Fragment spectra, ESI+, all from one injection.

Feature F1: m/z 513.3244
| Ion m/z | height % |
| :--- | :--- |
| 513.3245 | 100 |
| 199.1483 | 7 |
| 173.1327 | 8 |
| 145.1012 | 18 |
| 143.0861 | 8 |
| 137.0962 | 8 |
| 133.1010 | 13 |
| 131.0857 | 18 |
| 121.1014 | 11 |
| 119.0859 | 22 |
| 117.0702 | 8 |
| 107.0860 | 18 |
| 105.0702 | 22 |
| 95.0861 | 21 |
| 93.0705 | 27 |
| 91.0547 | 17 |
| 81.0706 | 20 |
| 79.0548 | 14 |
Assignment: Candidate ion formulas, none certain: C28H49O6S+, score 0.86. If right, neutral C28H48O6S, [M+H]+. If C28H49O6S+: fragment formulas: 199.1483 C15H19+, 173.1327 C13H17+, 145.1012 C11H13+, 143.0861 C11H11+, 137.0962 C9H13O+, 133.1010 C10H13+, 131.0857 C10H11+, 121.1014 C9H13+, 119.0859 C9H11+, 117.0702 C9H9+, 107.0860 C8H11+, 105.0702 C8H9+, 95.0861 C7H11+, 93.0705 C7H9+, 91.0547 C7H7+, 81.0706 C6H9+, 79.0548 C6H7+. RT = 363 s

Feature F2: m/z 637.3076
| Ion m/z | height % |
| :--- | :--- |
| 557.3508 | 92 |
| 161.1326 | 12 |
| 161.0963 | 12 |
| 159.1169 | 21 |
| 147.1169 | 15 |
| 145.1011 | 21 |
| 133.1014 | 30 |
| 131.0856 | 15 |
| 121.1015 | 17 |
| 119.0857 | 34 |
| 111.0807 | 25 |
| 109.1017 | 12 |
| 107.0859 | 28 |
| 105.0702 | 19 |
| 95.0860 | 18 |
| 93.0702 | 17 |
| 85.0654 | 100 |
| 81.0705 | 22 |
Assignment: Candidate ion formulas, none certain: C30H53O10S2+, score 0.61. If right, neutral C30H52O10S2, [M+H]+. If C30H53O10S2+: fragments: 557.3508 C30H53O7S+, 161.1326 C12H17+, 161.0963 C11H13O+, 159.1169 C12H15+, 147.1169 C11H15+, 145.1011 C11H13+, 133.1014 C10H13+, 131.0856 C10H11+, 121.1015 C9H13+, 119.0857 C9H11+, 111.0807 C7H11O+, 109.1017 C8H13+, 107.0859 C8H11+, 105.0702 C8H9+, 95.0860 C7H11+, 93.0702 C7H9+, 85.0654 C5H9O+, 81.0705 C6H9+. RT = 390 s

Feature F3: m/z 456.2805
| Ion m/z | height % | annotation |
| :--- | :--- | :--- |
| 456.2770 | 4 | precursor |
| 209.1379 | 4 |  |
| 173.1170 | 4 | C9H17O3+ |
| 173.0809 | 28 | C8H13O4+ |
| 159.0654 | 5 | C7H11O4+ |
| 155.0707 | 3 |  |
| 147.1015 | 18 | C7H15O3+ |
| 133.0861 | 10 | C6H13O3+ |
| 131.1071 | 3 |  |
| 129.0913 | 13 | C7H13O2+ |
| 115.0393 | 6 | C5H7O3+ |
| 103.0758 | 100 | C5H11O2+ |
| 101.0603 | 4 |  |
| 89.0602 | 21 | C4H9O2+ |
| 87.0446 | 23 | C4H7O2+ |
| 85.0654 | 9 | C5H9O+ |
Assignment: Tentative composition C20H42NO10+. Confidence 0.65. RT = 369 s

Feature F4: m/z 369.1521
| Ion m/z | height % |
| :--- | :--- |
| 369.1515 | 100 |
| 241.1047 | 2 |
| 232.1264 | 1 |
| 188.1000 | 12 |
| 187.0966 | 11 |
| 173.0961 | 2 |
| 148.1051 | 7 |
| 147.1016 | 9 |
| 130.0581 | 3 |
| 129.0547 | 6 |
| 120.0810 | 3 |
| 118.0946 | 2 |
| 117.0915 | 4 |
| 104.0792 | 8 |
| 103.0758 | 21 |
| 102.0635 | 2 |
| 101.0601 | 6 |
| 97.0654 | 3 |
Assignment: Low-mass fragments fit 147.1016 C7H15O3+, 129.0547 C6H9O3+, 120.0810 C8H10N+, 117.0915 C6H13O2+, 103.0758 C5H11O2+, 101.0601 C5H9O2+, 97.0654 C6H9O+. RT = 386 s

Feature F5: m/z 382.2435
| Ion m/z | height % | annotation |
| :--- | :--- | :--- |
| 347.2088 | 12 |  |
| 259.1537 | 4 |  |
| 245.1378 | 5 |  |
| 237.1702 | 4 | C11H25O5+ |
| 215.1279 | 45 |  |
| 187.0965 | 58 | C9H15O4+ |
| 175.1328 | 5 | C9H19O3+ |
| 161.1172 | 13 | C8H17O3+ |
| 129.0547 | 5 | C6H9O3+ |
| 117.0912 | 18 | C6H13O2+ |
| 115.0757 | 41 | C6H11O2+ |
| 115.0394 | 7 | C5H7O3+ |
| 111.0445 | 11 | C6H7O2+ |
| 103.0758 | 100 | C5H11O2+ |
| 101.0601 | 6 | C5H9O2+ |
| 97.0653 | 10 | C6H9O+ |
| 87.0447 | 8 | C4H7O2+ |
| 85.0653 | 5 | C5H9O+ |
Assignment: Ion C17H36NO8+, likely [M+NH4]+ of C17H32O8; structure open. A better scan would help confirm this. Confidence 0.90. RT = 379 s.
Possible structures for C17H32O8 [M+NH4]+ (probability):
  O=C(O)CCCCCCCC(=O)OCCOCCOCCOCCO (in silico) (0.16)
  none of these (0.84)

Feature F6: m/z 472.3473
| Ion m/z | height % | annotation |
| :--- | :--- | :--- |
| 163.1221 | 4 |  |
| 162.1206 | 6 |  |
| 161.1173 | 16 | C8H17O3+ |
| 148.1050 | 5 |  |
| 147.1016 | 13 | C7H15O3+ |
| 133.0861 | 8 | C6H13O3+ |
| 131.1068 | 9 | C7H15O2+ |
| 117.0913 | 23 | C6H13O2+ |
| 105.0799 | 11 |  |
| 104.0791 | 28 |  |
| 103.0758 | 100 | C5H11O2+ |
| 89.0603 | 20 | C4H9O2+ |
| 87.0810 | 6 | C5H11O+ |
| 87.0447 | 3 |  |
Assignment: Ion C22H50NO9+, likely [M+NH4]+ of C22H46O9; structure open. Confidence 0.89. RT = 443 s

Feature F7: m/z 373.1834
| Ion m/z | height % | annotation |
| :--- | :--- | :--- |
| 373.1823 | 100 | precursor |
| 331.1723 | 2 |  |
| 311.1289 | 1 |  |
| 259.1517 | 9 | C11H24NaO5+ |
| 259.1268 | 1 |  |
| 257.0992 | 1 |  |
| 241.1408 | 18 | C11H22NaO4+ |
| 227.1258 | 1 | C10H20NaO4+ |
| 193.7911 | 1 |  |
| 183.1761 | 1 |  |
| 183.0992 | 5 | C8H16NaO3+ |
| 182.1541 | 1 |  |
| 95.0495 | 1 | C6H7O+ |
Assignment: Tentative composition C16H30NaO8+. Confidence 0.62. RT = 353 s

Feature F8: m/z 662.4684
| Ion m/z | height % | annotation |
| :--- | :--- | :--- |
| 249.1703 | 3 |  |
| 205.1439 | 11 | C10H21O4+ |
| 191.1289 | 6 | C9H19O4+ |
| 161.1169 | 11 | C8H17O3+ |
| 159.1028 | 4 |  |
| 147.1016 | 41 | C7H15O3+ |
| 145.0865 | 3 |  |
| 143.1070 | 4 |  |
| 133.0860 | 31 | C6H13O3+ |
| 117.0914 | 8 | C6H13O2+ |
| 115.0762 | 4 |  |
| 103.0758 | 54 | C5H11O2+ |
| 101.0602 | 35 | C5H9O2+ |
| 89.0603 | 100 | C4H9O2+ |
| 87.0810 | 3 |  |
| 87.0447 | 14 | C4H7O2+ |
| 83.0498 | 3 |  |
Assignment: Ion C31H68NO13+, likely [M+NH4]+ of C31H64O13; structure open. Likely class: Organooxygen compounds. Confidence 0.82. RT = 431 s

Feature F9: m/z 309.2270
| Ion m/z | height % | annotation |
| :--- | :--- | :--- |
| 291.1951 | 20 |  |
| 291.1590 | 12 |  |
| 273.1860 | 8 |  |
| 147.1018 | 21 | C7H15O3+ |
| 133.0859 | 16 | C6H13O3+ |
| 131.1067 | 9 | C7H15O2+ |
| 123.0808 | 7 | C8H11O+ |
| 121.1014 | 8 | C9H13+ |
| 121.0649 | 7 | C8H9O+ |
| 117.0913 | 13 | C6H13O2+ |
| 109.0652 | 8 | C7H9O+ |
| 107.0858 | 10 | C8H11+ |
| 103.0758 | 26 | C5H11O2+ |
| 101.0600 | 9 | C5H9O2+ |
| 89.0603 | 100 | C4H9O2+ |
| 87.0811 | 25 | C5H11O+ |
| 87.0446 | 8 | C4H7O2+ |
| 81.0705 | 7 | C6H9+ |
Assignment: Tentative composition C15H33O6+. Confidence 0.85. RT = 368 s

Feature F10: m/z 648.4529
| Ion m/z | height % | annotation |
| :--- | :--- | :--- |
| 205.1432 | 5 | C10H21O4+ |
| 191.1279 | 8 | C9H19O4+ |
| 177.1125 | 5 | C8H17O4+ |
| 161.1172 | 5 | C8H17O3+ |
| 147.1016 | 30 | C7H15O3+ |
| 145.0859 | 3 |  |
| 133.0860 | 40 | C6H13O3+ |
| 131.0707 | 3 |  |
| 129.0911 | 3 |  |
| 117.0915 | 5 | C6H13O2+ |
| 103.0758 | 37 | C5H11O2+ |
| 101.0601 | 21 | C5H9O2+ |
| 89.0603 | 100 | C4H9O2+ |
| 87.0446 | 15 | C4H7O2+ |
Assignment: Ion C30H66NO13+, likely [M+NH4]+ of C30H62O13; structure open. Likely class: Organooxygen compounds. Confidence 0.88. RT = 403 s

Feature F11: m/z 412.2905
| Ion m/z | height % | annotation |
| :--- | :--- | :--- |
| 281.1960 | 7 | C13H29O6+ |
| 205.1432 | 5 | C10H21O4+ |
| 173.1162 | 4 |  |
| 173.0809 | 67 | C8H13O4+ |
| 165.1126 | 5 | C7H17O4+ |
| 159.0654 | 8 | C7H11O4+ |
| 155.0704 | 4 |  |
| 147.1016 | 100 | C7H15O3+ |
| 133.0862 | 12 | C6H13O3+ |
| 129.0911 | 16 | C7H13O2+ |
| 117.0911 | 3 |  |
| 115.0393 | 15 | C5H7O3+ |
| 103.0758 | 76 | C5H11O2+ |
| 101.0602 | 4 | C5H9O2+ |
| 89.0602 | 25 | C4H9O2+ |
| 87.0446 | 38 | C4H7O2+ |
| 85.0654 | 10 | C5H9O+ |
Assignment: Ion C19H42NO8+, likely [M+NH4]+ of C19H38O8; structure open. Confidence 0.85. RT = 362 s

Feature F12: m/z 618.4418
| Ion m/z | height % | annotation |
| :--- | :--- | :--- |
| 205.1434 | 12 | C10H21O4+ |
| 191.1283 | 7 | C9H19O4+ |
| 161.1176 | 16 | C8H17O3+ |
| 147.1016 | 43 | C7H15O3+ |
| 145.0861 | 6 | C7H13O3+ |
| 133.0862 | 31 | C6H13O3+ |
| 119.0862 | 6 | C9H11+ |
| 117.0912 | 10 | C6H13O2+ |
| 115.0760 | 9 | C6H11O2+ |
| 114.0554 | 14 |  |
| 105.0705 | 7 | C8H9+ |
| 103.0758 | 73 | C5H11O2+ |
| 101.0601 | 36 | C5H9O2+ |
| 91.0549 | 6 | C7H7+ |
| 89.0603 | 100 | C4H9O2+ |
| 87.0447 | 14 | C4H7O2+ |
| 85.0655 | 6 | C5H9O+ |
| 81.0704 | 8 | C6H9+ |
Assignment: Ion C29H64NO12+, likely [M+NH4]+ of C29H60O12; structure open. Confidence 0.78. RT = 433 s

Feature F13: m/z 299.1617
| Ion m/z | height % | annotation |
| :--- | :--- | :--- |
| 263.1659 | 4 |  |
| 231.0965 | 5 |  |
| 199.0731 | 100 | C6H16O5P+ |
| 149.0603 | 6 | C9H9O2+ |
| 147.0808 | 4 | C10H11O+ |
| 143.0103 | 20 | C2H8O5P+ |
| 133.1012 | 5 | C10H13+ |
| 125.0001 | 6 | C2H6O4P+ |
| 123.0809 | 5 | C8H11O+ |
| 121.1016 | 4 | C9H13+ |
| 111.0805 | 5 | C7H11O+ |
| 107.0862 | 6 | C8H11+ |
| 101.0967 | 36 | C6H13O+ |
| 98.9846 | 22 | H4O4P+ |
| 97.0655 | 4 | C6H9O+ |
| 95.0863 | 4 | C7H11+ |
| 83.0861 | 36 | C6H11+ |
| 81.0704 | 5 | C6H9+ |
Assignment: Tentatively Bis(2-butoxyethyl) hydrogen phosphate, CCCCOCCOP(=O)(O)OCCOCCCC (C12H27O6P, [M+H]+). Likely class: Organic phosphoric acids and derivatives. Confidence 0.59. RT = 364 s.
Possible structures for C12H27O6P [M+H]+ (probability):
  Bis(2-butoxyethyl) hydrogen phosphate, CCCCOCCOP(=O)(O)OCCOCCCC (0.59)
  none of these (0.41)

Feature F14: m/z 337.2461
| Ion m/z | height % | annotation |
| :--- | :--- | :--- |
| 337.2459 | 100 | precursor |
| 319.1895 | 3 |  |
| 279.2407 | 73 | C15H32N2NaO+ (C2H2O2 lost) |
| 273.1013 | 3 |  |
| 234.1828 | 55 | C13H25NNaO+ |
| 212.2010 | 47 | C13H26NO+ |
| 126.0527 | 51 | C4H9NNaO2+ |
| 95.0860 | 4 | C7H11+ |
| 93.0704 | 2 |  |
| 81.0705 | 3 | C6H9+ |
Assignment: Tentative composition C17H34N2NaO3+. Confidence 0.59. RT = 423 s.
Possible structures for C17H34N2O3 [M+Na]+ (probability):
  2-[3-(decanoylamino)propyl-dimethylazaniumyl]acetate, CCCCCCCCCC(=O)NCCC[N+](C)(C)CC(=O)[O-] (0.17)
  CCCCCCCCCCC(=O)NCCN(CC)CC(=O)O (in silico) (0.05)
  none of these (0.78)

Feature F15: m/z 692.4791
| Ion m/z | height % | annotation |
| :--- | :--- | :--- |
| 205.1433 | 4 |  |
| 191.1278 | 8 | C9H19O4+ |
| 177.1125 | 6 | C8H17O4+ |
| 161.1176 | 4 |  |
| 147.1016 | 25 | C7H15O3+ |
| 133.0860 | 40 | C6H13O3+ |
| 117.0915 | 4 |  |
| 103.0758 | 33 | C5H11O2+ |
| 101.0602 | 25 | C5H9O2+ |
| 89.0603 | 100 | C4H9O2+ |
| 87.0447 | 17 | C4H7O2+ |
| 85.0653 | 4 |  |
Assignment: Ion C32H70NO14+, likely [M+NH4]+ of C32H66O14; structure open. Confidence 0.81. RT = 405 s

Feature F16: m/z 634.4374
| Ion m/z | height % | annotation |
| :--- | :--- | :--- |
| 191.1280 | 7 | C9H19O4+ |
| 177.1122 | 8 | C8H17O4+ |
| 147.1016 | 19 | C7H15O3+ |
| 133.0860 | 58 | C6H13O3+ |
| 131.0703 | 3 |  |
| 103.0758 | 21 | C5H11O2+ |
| 101.0602 | 12 | C5H9O2+ |
| 89.0603 | 100 | C4H9O2+ |
| 87.0446 | 17 | C4H7O2+ |
Assignment: Ion C29H64NO13+, likely [M+NH4]+ of C29H60O13; structure open. Confidence 0.87. RT = 380 s.
Possible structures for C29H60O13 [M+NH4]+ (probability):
  CCCCOCCOCCOCCOCCOCCOCCOCCOCCOCCOCCOCCOCCOC (0.14)
  none of these (0.86)

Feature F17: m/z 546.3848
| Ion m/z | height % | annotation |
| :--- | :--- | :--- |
| 205.1436 | 6 | C10H21O4+ |
| 191.1277 | 11 | C9H19O4+ |
| 177.1120 | 4 |  |
| 161.1172 | 8 | C8H17O3+ |
| 147.1016 | 39 | C7H15O3+ |
| 145.0859 | 4 | C7H13O3+ |
| 133.0860 | 40 | C6H13O3+ |
| 117.0912 | 3 |  |
| 103.0757 | 44 | C5H11O2+ |
| 101.0601 | 16 | C5H9O2+ |
| 89.0602 | 100 | C4H9O2+ |
| 87.0446 | 13 | C4H7O2+ |
Assignment: Tentative composition C25H56NO11+. Confidence 0.61. RT = 365 s.
Possible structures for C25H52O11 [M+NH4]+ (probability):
  CCCCOCCOCCOCCOCCOCCOCCOCCOCCOCCOCCOC (0.24)
  none of these (0.76)

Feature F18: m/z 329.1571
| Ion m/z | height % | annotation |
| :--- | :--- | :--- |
| 329.1574 | 100 | precursor |
| 287.1464 | 3 |  |
| 283.1704 | 1 |  |
| 215.1461 | 1 |  |
| 215.1255 | 8 | C9H20NaO4+ |
| 201.1088 | 1 |  |
| 197.1149 | 12 | C9H18NaO3+ |
| 183.0994 | 1 | C8H16NaO3+ |
| 114.0919 | 1 |  |
| 107.0863 | 1 | C8H11+ |
| 100.1125 | 1 |  |
| 98.9847 | 1 |  |
| 97.0649 | 1 | C6H9O+ |
| 81.0704 | 1 | C6H9+ |
Assignment: Ion C14H26NaO7+, likely [M+Na]+ of C14H26O7; structure open. Another ion of the same compound would help confirm this. Confidence 0.75. RT = 341 s

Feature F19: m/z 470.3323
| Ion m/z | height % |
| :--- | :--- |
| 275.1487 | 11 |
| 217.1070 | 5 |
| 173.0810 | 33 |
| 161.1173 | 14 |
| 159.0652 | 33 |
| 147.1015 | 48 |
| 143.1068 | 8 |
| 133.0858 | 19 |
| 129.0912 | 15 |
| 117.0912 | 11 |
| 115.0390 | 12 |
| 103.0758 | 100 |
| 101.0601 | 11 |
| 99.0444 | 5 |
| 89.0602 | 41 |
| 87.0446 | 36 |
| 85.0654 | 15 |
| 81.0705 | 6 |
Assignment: Candidate ion formulas, none certain: C22H48NO9+, score 0.74. If right, neutral C22H44O9, [M+NH4]+. If C22H48NO9+: fragments: 217.1070 C10H17O5+, 173.0810 C8H13O4+, 161.1173 C8H17O3+, 159.0652 C7H11O4+, 147.1015 C7H15O3+, 143.1068 C8H15O2+, 133.0858 C6H13O3+, 129.0912 C7H13O2+, 117.0912 C6H13O2+, 115.0390 C5H7O3+, 103.0758 C5H11O2+, 101.0601 C5H9O2+, 99.0444 C5H7O2+, 89.0602 C4H9O2+, 87.0446 C4H7O2+, 85.0654 C5H9O+, 81.0705 C6H9+. RT = 413 s

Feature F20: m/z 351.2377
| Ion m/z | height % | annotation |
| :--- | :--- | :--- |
| 333.1682 | 3 |  |
| 101.0601 | 100 | C5H9O2+ |
Assignment: Tentative composition C17H35O7+. The call may need more than this one scan. Confidence 0.57. RT = 427 s

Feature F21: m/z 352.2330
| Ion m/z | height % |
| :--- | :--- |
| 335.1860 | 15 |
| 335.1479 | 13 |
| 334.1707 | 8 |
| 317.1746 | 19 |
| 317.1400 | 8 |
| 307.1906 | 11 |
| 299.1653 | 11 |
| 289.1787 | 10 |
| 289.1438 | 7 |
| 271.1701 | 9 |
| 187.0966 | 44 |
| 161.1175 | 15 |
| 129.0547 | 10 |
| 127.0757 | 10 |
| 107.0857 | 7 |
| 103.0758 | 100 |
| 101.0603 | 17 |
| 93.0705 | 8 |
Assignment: Candidate ion formulas, none certain: C16H34NO7+, score 0.62. If right, neutral C16H30O7, [M+NH4]+. If C16H34NO7+: fragments: 187.0966 C9H15O4+, 161.1175 C8H17O3+, 129.0547 C6H9O3+, 127.0757 C7H11O2+, 107.0857 C8H11+, 103.0758 C5H11O2+, 101.0603 C5H9O2+, 93.0705 C7H9+. RT = 385 s

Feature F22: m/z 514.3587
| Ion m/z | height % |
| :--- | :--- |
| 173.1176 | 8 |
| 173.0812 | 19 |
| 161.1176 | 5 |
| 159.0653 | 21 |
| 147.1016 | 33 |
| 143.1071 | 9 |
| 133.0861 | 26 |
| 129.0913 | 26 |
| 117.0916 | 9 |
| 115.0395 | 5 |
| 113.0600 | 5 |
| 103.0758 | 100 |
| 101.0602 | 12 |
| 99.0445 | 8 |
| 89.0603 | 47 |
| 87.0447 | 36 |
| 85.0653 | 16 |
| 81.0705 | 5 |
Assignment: Candidate ion formulas, none certain: C24H52NO10+, score 0.63. If right, neutral C24H48O10, [M+NH4]+. If C24H52NO10+: peaks explained: 173.1176 C9H17O3+, 173.0812 C8H13O4+, 161.1176 C8H17O3+, 159.0653 C7H11O4+, 147.1016 C7H15O3+, 143.1071 C8H15O2+, 133.0861 C6H13O3+, 129.0913 C7H13O2+, 117.0916 C6H13O2+, 115.0395 C5H7O3+, 113.0600 C6H9O2+, 103.0758 C5H11O2+, 101.0602 C5H9O2+, 99.0445 C5H7O2+, 89.0603 C4H9O2+, 87.0447 C4H7O2+, 85.0653 C5H9O+, 81.0705 C6H9+. RT = 415 s

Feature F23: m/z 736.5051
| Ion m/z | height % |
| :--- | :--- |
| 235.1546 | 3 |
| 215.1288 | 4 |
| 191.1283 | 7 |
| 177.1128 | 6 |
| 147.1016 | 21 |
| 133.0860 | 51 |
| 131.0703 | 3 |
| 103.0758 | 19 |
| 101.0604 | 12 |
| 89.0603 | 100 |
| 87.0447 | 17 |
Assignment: Low-mass fragments fit 147.1016 C7H15O3+, 133.0860 C6H13O3+, 103.0758 C5H11O2+, 101.0604 C5H9O2+, 89.0603 C4H9O2+, 87.0447 C4H7O2+. RT = 414 s

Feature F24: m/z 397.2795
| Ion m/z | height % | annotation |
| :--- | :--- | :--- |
| 343.1545 | 9 |  |
| 313.3670 | 7 |  |
| 276.7643 | 5 |  |
| 205.1428 | 7 |  |
| 161.1175 | 26 | C8H17O3+ |
| 157.1007 | 6 |  |
| 147.1015 | 37 | C7H15O3+ |
| 135.0809 | 6 | C9H11O+ |
| 119.0856 | 6 | C9H11+ |
| 117.0914 | 23 | C6H13O2+ |
| 115.0755 | 6 | C6H11O2+ |
| 114.0918 | 10 |  |
| 109.0652 | 5 | C7H9O+ |
| 103.0757 | 100 | C5H11O2+ |
| 101.0601 | 26 | C5H9O2+ |
| 89.0602 | 84 | C4H9O2+ |
| 87.0445 | 8 | C4H7O2+ |
| 81.0704 | 10 | C6H9+ |
Assignment: Ion C19H41O8+, likely [M+H]+ of C19H40O8; structure open. Likely class: Organooxygen compounds. Confidence 0.88. RT = 342 s

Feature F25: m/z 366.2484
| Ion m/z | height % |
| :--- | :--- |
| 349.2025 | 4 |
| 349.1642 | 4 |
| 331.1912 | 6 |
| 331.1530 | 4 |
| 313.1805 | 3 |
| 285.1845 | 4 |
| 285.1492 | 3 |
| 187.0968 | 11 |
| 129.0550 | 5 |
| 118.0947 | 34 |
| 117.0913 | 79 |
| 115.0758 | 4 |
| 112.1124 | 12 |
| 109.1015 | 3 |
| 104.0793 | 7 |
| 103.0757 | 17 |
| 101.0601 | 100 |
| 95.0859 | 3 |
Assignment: Low-mass fragments fit 117.0913 C6H13O2+, 112.1124 C7H14N+, 103.0757 C5H11O2+, 101.0601 C5H9O2+. RT = 439 s

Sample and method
Source given for the study: environmental samples
Instrument: Q Exactive
Preparation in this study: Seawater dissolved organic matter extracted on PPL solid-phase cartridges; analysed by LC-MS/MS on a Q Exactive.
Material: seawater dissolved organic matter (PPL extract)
Setting: coastal survey (MBHUI)
Extract: PPL solid phase extraction
Dataset: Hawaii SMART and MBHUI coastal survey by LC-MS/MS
Tags: DOM, Hawaii, Non-targeted LC-MS/MS
Repository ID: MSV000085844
